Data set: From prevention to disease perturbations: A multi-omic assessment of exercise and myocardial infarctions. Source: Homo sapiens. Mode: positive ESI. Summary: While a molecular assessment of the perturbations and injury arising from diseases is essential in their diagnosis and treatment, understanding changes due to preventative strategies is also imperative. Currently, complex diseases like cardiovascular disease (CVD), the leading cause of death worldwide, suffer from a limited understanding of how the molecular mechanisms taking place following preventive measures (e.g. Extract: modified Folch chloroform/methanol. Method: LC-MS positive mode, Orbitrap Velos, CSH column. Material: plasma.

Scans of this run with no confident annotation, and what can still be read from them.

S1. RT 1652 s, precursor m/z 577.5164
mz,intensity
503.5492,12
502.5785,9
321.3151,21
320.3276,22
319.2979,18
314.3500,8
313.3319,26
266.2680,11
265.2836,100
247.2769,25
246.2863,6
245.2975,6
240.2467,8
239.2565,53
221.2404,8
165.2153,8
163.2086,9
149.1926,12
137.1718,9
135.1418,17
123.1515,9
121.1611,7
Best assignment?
Composition C37H69O4+; not identified further. A better scan would help confirm this.

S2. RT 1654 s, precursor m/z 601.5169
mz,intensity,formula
601.5198,100,precursor
545.4939,12,C36H65O3+ (loss of C3H4O)
265.2528,21,C18H33O+
263.2374,27,C18H31O+
247.2424,12,C18H31+
245.2268,10,C18H29+
163.1483,13,C12H19+
161.1326,10,C12H17+
151.1483,10,C11H19+
149.1326,24,C11H17+
147.1171,10,C11H15+
137.1327,15,C10H17+
135.1171,38,C10H15+
133.1014,12,C10H13+
123.1169,29,C9H15+
121.1012,41,C9H13+
111.1168,10,C8H15+
109.1012,49,C8H13+
107.0855,19,C8H11+
97.1010,23,C7H13+
95.0853,71,C7H11+
93.0697,19,C7H9+
What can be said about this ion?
Likely formula C39H70O5 ([M+H-H2O]+, ion C39H69O4+).

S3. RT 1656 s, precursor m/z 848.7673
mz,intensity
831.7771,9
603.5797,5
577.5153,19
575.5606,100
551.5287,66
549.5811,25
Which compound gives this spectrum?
Composition C53H102NO6+; not identified further. A better scan would help confirm this.

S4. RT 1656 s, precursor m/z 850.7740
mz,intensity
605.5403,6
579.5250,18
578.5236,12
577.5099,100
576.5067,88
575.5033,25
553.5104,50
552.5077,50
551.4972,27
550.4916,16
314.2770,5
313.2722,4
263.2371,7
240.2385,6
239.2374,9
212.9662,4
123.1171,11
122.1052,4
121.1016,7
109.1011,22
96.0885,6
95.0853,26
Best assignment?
Composition C53H102NO6+; not identified further. The selected precursor is its M+2 isotope peak.

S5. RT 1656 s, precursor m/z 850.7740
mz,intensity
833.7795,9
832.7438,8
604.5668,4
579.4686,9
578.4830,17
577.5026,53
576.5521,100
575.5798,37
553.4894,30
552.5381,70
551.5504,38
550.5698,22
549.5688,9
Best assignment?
Composition C53H102NO6+; not identified further. The selected precursor is its M+2 isotope peak.

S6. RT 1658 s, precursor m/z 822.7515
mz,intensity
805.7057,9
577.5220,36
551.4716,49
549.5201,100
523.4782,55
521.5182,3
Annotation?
Composition C51H100NO6+; not identified further. A better scan would help confirm this.

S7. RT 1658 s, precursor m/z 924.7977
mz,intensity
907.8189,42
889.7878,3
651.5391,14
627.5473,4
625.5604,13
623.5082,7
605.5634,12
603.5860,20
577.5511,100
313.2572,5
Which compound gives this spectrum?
Best ion formula, uncertain: C59H106NO6+. A better scan would help confirm this.

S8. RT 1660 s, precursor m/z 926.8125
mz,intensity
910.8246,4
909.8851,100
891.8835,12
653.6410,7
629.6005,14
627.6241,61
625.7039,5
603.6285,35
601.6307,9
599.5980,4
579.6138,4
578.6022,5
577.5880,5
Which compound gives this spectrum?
Composition C59H108NO6+; not identified further. A better scan would help confirm this. Some main peaks are unassigned, so the spectrum may be mixed.

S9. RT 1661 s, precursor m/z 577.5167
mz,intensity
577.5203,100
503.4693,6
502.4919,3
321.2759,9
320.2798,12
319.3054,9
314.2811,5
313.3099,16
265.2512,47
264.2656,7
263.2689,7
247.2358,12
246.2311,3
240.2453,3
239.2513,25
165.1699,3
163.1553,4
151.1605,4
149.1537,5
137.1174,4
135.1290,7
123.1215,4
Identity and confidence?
Best ion formula, uncertain: C37H69O4+.

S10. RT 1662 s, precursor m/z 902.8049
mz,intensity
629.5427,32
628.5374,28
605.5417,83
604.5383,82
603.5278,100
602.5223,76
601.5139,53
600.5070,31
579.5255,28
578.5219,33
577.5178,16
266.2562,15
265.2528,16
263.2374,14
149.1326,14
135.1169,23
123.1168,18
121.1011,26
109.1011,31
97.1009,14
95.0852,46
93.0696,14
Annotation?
Composition C57H106NO6+; not identified further. The selected precursor is its M+2 isotope peak.

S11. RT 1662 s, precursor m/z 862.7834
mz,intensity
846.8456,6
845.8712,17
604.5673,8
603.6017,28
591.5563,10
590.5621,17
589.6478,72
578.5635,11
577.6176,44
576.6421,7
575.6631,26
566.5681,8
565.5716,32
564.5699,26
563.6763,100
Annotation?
Composition C54H104NO6+; not identified further. A better scan would help confirm this.

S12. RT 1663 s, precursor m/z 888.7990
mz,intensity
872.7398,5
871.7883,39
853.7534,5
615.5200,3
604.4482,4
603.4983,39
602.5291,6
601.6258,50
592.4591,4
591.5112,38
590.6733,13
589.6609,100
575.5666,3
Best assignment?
Best ion formula, uncertain: C56H106NO6+.

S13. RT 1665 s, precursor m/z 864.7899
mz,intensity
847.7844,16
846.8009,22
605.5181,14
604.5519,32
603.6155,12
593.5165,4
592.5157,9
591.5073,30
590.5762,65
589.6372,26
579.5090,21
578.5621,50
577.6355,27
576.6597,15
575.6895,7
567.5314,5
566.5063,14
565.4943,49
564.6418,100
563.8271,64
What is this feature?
Best ion formula, uncertain: C54H104NO6+. The selected precursor is its M+2 isotope peak.

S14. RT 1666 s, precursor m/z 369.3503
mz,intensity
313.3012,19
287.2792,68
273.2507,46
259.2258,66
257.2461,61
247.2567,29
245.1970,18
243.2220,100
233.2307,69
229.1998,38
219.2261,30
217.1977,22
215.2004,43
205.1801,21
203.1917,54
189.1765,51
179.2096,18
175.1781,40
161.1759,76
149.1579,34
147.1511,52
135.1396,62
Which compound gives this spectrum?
Composition C27H45+; not identified further. A better scan would help confirm this. Some main peaks are unassigned, so the spectrum may be mixed.

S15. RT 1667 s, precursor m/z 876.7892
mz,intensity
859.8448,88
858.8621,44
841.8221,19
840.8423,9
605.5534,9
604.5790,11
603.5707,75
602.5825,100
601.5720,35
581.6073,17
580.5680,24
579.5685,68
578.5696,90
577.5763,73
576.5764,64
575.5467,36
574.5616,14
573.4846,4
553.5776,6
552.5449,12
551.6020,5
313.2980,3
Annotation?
Best ion formula, uncertain: C55H104NO6+. The selected precursor is its M+2 isotope peak.
